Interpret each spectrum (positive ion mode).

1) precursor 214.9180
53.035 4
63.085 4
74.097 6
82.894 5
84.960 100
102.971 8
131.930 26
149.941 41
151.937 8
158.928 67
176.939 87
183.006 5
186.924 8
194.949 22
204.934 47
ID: Reads as inorganic or metal-containing ion. (p = 0.80). Eluted at 5.4 min.

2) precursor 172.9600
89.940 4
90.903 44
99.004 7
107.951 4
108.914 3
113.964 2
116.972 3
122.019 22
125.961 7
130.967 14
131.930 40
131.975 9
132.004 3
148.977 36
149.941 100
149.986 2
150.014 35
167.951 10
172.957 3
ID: Reads as inorganic or metal-containing ion. (p = 0.80). Eluted at 5.4 min.

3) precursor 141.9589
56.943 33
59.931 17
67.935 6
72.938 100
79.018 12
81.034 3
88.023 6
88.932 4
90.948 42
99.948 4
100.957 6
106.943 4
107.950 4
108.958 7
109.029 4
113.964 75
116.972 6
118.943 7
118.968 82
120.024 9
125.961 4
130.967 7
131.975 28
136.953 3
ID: Reads as inorganic or metal-containing ion. (p = 0.80). Eluted at 5.4 min.

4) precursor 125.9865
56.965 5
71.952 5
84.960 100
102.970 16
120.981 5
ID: Reads as calcium adduct ion (CaC3H4NO2+). (p = 0.65). Eluted at 5.5 min.

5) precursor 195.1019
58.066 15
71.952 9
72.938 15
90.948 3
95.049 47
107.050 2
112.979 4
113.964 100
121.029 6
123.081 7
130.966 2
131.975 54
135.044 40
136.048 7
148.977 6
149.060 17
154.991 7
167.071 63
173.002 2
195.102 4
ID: Peaks explained: 167.071 C9H11O3+, 95.049 C6H7O+. C11H15O3+; most likely C11H14O3 as [M+H]+. No structure assigned. Eluted at 5.5 min.

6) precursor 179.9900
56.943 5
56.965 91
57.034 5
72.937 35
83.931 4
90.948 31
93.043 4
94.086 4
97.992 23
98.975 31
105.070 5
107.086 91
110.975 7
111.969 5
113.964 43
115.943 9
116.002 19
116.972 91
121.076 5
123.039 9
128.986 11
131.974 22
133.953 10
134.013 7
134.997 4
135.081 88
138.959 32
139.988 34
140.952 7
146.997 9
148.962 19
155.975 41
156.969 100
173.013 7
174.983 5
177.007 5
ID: Reads as inorganic or metal-containing ion. (p = 0.80). Eluted at 5.5 min.

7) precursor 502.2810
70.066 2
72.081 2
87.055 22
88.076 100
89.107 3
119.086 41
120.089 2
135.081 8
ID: Not annotated. Eluted at 5.5 min.

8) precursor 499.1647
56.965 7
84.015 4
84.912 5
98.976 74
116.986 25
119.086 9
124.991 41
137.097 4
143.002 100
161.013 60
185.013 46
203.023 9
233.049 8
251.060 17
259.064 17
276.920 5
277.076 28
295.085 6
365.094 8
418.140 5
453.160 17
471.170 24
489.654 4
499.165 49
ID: Tentative formulas, best first: C23H33O8P2+ 0.45. Neutral losses: CO to 471.170, CH2O2 to 453.160. Eluted at 5.6 min.

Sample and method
Acquired on: Q Exactive
Study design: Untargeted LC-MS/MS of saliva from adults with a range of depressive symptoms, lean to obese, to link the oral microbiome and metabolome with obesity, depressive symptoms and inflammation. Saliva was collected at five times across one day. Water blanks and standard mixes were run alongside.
Run type: blank
Dataset: SEED - Saliva Dataset
Keywords: saliva, human, SEED
MassIVE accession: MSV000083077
